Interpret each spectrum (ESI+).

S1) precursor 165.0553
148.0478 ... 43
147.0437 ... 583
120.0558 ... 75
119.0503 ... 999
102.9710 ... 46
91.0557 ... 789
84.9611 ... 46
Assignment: Ion formula probably C9H9O3+. Another ion of the same compound would help confirm this. It comes off at 2.0 min.
Fragment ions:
119.0503 C8H7O+
147.0437 C9H7O2+

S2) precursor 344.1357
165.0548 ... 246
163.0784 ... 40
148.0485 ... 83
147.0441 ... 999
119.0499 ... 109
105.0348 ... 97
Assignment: [M+NH4]+ of C15H18O8; a weak lead is Coumaroyl Hexoside, O=C(C=Cc1ccc(O)cc1)OC1OC(CO)C(O)C(O)C1O or something close to it. Likely class: Cinnamic acids and derivatives. It comes off at 2.4 min.
Fragment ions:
119.0499 C8H7O+
147.0441 C9H7O2+
165.0548 C9H9O3+
Possible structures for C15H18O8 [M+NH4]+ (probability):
55% Coumaroyl Hexoside, O=C(C=Cc1ccc(O)cc1)OC1OC(CO)C(O)C(O)C1O
5% O=C(C=Cc1ccccc1O)OC1OC(CO)C(O)C(O)C1O
4% O=C(C=Cc1ccc(O)cc1)OCC1OC(O)C(O)C(O)C1O
4% O=C(O)C=Cc1ccc(OC2OC(CO)C(O)C(O)C2O)cc1
32% none of these

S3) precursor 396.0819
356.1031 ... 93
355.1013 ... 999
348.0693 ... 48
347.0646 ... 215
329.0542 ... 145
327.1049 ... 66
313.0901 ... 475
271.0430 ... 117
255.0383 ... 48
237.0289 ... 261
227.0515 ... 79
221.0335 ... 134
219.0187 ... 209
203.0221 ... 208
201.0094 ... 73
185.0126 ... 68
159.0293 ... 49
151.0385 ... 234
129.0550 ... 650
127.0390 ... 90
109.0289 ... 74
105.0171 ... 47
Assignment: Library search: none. No confident formula. Fragments with one fitting formula: 129.0550 C6H9O3+, 109.0289 C6H5O2+. It comes off at 2.6 min.

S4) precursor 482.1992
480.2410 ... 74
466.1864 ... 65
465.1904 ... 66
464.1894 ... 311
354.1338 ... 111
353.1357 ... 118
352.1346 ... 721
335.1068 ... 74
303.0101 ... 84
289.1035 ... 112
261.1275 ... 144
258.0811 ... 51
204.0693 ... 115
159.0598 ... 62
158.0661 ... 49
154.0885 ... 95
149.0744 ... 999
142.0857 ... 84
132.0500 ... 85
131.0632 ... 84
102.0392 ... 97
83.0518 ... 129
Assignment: Ion C19H36N3O7S2+, likely [M+H]+ of C19H35N3O7S2; structure open. Likely class: Carboxylic acids and derivatives. It comes off at 3.3 min.
Fragment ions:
131.0632 C5H11N2S+
142.0857 C7H12NO2+
149.0744 C5H13N2OS+
159.0598 C6H11N2OS+
204.0693 C8H14NO3S+
258.0811 C11H16NO4S+
289.1035 C11H17N2O7+
335.1068 C16H19N2O4S+
352.1346 C16H22N3O4S+
354.1338 C12H24N3O7S+
464.1894 C19H34N3O6S2+

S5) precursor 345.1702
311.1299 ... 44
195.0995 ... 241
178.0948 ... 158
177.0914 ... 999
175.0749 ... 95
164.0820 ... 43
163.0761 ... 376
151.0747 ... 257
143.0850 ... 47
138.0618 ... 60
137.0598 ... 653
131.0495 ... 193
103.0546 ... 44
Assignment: Ion C20H25O5+, likely [M+H]+ of C20H24O5; structure open. A better scan would help confirm this. It comes off at 4.0 min.
Fragment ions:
103.0546 C8H7+
131.0495 C9H7O+
137.0598 C8H9O2+
143.0850 C11H11+
163.0761 C10H11O2+
177.0914 C11H13O2+
311.1299 C19H19O4+
Possible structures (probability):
36% 3,4-Divanillyltetrahydrofuran, COc1cc(CC2COCC2Cc2ccc(O)c(OC)c2)ccc1O as [M+H]+
13% Secoisolariciresinol, COc1cc(CC(CO)C(CO)Cc2ccc(O)c(OC)c2)ccc1O as [M+H-H2O]+
5% C=C(Cc1ccc(O)c(OC)c1)C(CO)Cc1ccc(O)c(OC)c1 as [M+H]+
3% CC=Cc1cc(OC)c(O)c(C(CO)Cc2ccc(O)c(OC)c2)c1 as [M+H]+
43% none of these

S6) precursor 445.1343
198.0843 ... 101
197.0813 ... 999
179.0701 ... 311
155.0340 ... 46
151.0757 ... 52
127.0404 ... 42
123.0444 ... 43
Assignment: Ion C19H25O12+, likely [M+H]+ of C19H24O12; structure open. It comes off at 4.6 min.
Fragment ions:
123.0444 C7H7O2+
151.0757 C9H11O2+
155.0340 C7H7O4+
179.0701 C10H11O3+
197.0813 C10H13O4+

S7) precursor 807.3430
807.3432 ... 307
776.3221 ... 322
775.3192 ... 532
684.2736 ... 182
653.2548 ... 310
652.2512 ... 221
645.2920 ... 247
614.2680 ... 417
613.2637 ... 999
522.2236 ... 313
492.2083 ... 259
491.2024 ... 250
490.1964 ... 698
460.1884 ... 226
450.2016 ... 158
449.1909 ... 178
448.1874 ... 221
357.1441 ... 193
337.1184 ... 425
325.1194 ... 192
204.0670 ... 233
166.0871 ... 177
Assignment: [M+H]+ of C41H50N4O13; a weak lead is C=CC1=C(C)C(Cc2[nH]c(C3c4[nH]c(Cc5[nH]c(C=O)c(C)c5CCOC5OC(CO)C(O)C(O)C5O)c(C)c4C(=O)C3C(=O)OC)c(CCC(=O)O)c2C)NC1=O or something close to it. Likely class: Tetrapyrroles and derivatives. It comes off at 4.7 min.
Fragment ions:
166.0871 C9H12NO2+
204.0670 C11H10NO3+
325.1194 C18H17N2O4+
337.1184 C19H17N2O4+
357.1441 C19H21N2O5+
448.1874 C25H26N3O5+
450.2016 C22H30N2O8+•
460.1884 C26H26N3O5+
490.1964 C24H30N2O9+•
492.2083 C21H34NO12+
522.2236 C28H32N3O7+
652.2512 C33H38N3O11+
775.3192 C40H47N4O12+
807.3432 C41H51N4O13+ precursor
Possible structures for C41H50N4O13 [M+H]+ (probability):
61% C=CC1=C(C)C(Cc2[nH]c(C3c4[nH]c(Cc5[nH]c(C=O)c(C)c5CCOC5OC(CO)C(O)C(O)C5O)c(C)c4C(=O)C3C(=O)OC)c(CCC(=O)O)c2C)NC1=O
39% none of these

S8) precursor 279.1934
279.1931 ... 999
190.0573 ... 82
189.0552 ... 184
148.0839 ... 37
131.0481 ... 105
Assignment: Ion formula probably C15H28NaO3+. A better scan would help confirm this. It comes off at 4.8 min.

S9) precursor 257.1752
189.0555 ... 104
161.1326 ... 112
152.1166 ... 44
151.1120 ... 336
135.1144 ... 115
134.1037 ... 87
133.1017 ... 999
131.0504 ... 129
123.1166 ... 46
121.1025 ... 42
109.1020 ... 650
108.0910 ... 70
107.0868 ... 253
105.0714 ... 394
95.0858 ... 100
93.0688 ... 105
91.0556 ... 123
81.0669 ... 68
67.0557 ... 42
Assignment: Ion formula probably C14H25O4+. The call may need more than this one scan. It comes off at 6.1 min.
Fragment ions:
95.0858 C7H11+
107.0868 C8H11+
109.1020 C8H13+
121.1025 C9H13+
123.1166 C9H15+
131.0504 C9H7O+
133.1017 C10H13+
151.1120 C10H15O+
161.1326 C12H17+

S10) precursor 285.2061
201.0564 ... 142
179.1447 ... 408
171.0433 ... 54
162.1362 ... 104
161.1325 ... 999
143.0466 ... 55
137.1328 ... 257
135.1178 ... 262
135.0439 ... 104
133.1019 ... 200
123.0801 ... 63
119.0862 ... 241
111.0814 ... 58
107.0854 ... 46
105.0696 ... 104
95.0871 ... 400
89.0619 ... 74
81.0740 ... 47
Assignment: Ion formula probably C16H29O4+. Some main peaks are unassigned, so the spectrum may be mixed. It comes off at 6.9 min.

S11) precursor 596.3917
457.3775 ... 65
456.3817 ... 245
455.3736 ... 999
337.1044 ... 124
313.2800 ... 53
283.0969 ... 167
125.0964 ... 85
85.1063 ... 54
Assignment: Ion formula probably C29H59NO9P+. It comes off at 7.5 min.
Fragment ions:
125.0964 C8H13O+
455.3736 C27H51O5+

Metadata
Source given for the study: food metagenome
Instrument: maXis
Food category: food_source_plant
Setting: solid material, frozen
Extract: ethanol-water (19:1)
Material: Strawberries_raw_with_sugar
Method: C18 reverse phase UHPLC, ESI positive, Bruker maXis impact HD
Data set: GFOP - Food - Beverage - Data set 1
